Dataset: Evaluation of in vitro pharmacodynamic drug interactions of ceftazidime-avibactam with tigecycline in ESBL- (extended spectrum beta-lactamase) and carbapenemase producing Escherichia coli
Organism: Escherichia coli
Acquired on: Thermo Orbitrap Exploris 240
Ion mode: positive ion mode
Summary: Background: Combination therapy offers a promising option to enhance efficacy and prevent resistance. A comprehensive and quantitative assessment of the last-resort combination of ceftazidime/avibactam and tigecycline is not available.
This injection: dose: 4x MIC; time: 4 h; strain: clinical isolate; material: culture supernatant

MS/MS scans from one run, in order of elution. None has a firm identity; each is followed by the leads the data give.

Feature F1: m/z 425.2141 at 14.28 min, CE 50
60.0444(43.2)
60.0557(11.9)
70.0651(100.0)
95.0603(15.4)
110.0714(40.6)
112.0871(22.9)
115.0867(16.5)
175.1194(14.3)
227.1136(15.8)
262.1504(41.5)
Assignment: Tentatively Ser-Arg-Tyr, NC(N)=NCCCC(NC(=O)C(N)CO)C(=O)NC(Cc1ccc(O)cc1)C(=O)O or a related isomer (C18H28N6O6, [M+H]+). Likely class: Polypeptides. Confidence 0.53.
Peak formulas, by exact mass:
60.0444 C2H6NO+
70.0651 C4H8N+
95.0603 C5H7N2+
110.0714 C5H8N3+
112.0871 C5H10N3+
115.0867 C5H11N2O+
175.1194 C6H15N4O2+
227.1136 C9H15N4O3+
262.1504 C9H20N5O4+
Possible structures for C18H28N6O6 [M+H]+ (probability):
Ser-Arg-Tyr, NC(N)=NCCCC(NC(=O)C(N)CO)C(=O)NC(Cc1ccc(O)cc1)C(=O)O: 36%
something else: 64%

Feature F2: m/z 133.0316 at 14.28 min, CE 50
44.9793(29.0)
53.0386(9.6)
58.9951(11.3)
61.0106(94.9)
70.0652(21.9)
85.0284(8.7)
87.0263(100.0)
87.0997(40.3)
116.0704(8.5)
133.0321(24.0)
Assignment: Losses from the precursor: CH2O2 to 87.0263. By mass alone: 85.0284 C4H5O2+, 53.0386 C4H5+.

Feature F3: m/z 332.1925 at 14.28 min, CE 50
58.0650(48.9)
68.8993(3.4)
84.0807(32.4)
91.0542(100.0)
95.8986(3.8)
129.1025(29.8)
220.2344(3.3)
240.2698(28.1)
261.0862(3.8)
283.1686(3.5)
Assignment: Candidate ion formulas, none certain: C13H26N5O5+ (score 0.55, explains 66%). If right, neutral C13H25N5O5, [M+H]+. Assuming C13H26N5O5+: assigned ions: 129.1025 C6H13N2O+, 91.0542 C7H7+, 84.0807 C5H10N+, 58.0650 C3H8N+. The spectrum may be mixed.

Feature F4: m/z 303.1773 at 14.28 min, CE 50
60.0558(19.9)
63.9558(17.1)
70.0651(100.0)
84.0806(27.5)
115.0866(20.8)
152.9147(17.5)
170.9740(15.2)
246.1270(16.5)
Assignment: Ion formula C11H23N6O4+; adduct and structure open. Likely class: Polypeptides. This scan alone may not settle the call. Confidence 0.97.
Peak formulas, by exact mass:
70.0651 C4H8N+
84.0806 C5H10N+
115.0866 C5H11N2O+

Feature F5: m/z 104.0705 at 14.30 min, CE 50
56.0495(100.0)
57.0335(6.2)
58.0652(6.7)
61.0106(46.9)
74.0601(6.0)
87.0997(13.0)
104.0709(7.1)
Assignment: Likely formula C4H9NO2 ([M+H]+, ion C4H10NO2+). Confidence 0.86.
Peak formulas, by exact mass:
56.0495 C3H6N+
57.0335 C3H5O+
58.0652 C3H8N+
74.0601 C3H8NO+
104.0709 C4H10NO2+ (precursor)
Possible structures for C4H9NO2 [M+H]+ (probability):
(3-aminooxetan-3-yl)methanol, NC1(CO)COC1: 11%
something else: 89%

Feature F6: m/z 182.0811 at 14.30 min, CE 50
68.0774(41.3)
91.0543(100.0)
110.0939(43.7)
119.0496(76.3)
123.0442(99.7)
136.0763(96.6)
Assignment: Likely Tyrosine, NC(Cc1ccc(O)cc1)C(=O)O (C9H11NO3, [M+H]+). Likely class: Carboxylic acids and derivatives. Confidence 0.89.
Peak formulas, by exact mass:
91.0543 C7H7+ benzyl/tropylium
119.0496 C8H7O+
123.0442 C7H7O2+
136.0763 C8H10NO+ tyrosine immonium
Possible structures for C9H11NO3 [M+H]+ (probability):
Tyrosine, NC(Cc1ccc(O)cc1)C(=O)O: 89%
something else: 11%

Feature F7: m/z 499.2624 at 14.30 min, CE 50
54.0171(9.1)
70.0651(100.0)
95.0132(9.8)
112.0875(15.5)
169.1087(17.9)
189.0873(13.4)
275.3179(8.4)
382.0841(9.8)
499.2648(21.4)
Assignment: Likely formula C20H34N8O7 ([M+H]+, ion C20H35N8O7+). Likely class: Polypeptides. This scan alone may not settle the call. Confidence 0.90.
Peak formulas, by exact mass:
70.0651 C4H8N+
95.0132 C5H3O2+
112.0875 C5H10N3+
169.1087 C7H13N4O+
499.2648 C20H35N8O7+ (precursor)
Possible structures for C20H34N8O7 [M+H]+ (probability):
N=C(N)NCCCC(N)C(=O)NCC(=O)N1CCCC1C(=O)N1CC(O)CC1C(=O)NCC(=O)O (in silico): 14%
something else: 86%

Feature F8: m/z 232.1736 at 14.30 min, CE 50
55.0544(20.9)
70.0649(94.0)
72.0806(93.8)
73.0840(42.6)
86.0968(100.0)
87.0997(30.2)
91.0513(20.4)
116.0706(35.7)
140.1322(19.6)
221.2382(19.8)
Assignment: Tentatively ValylIsoleucine, CCC(C)C(NC(=O)C(N)C(C)C)C(=O)O or a related isomer (C11H22N2O3, [M+H]+). The selected precursor is its M+1 isotope peak. Confidence 0.51.
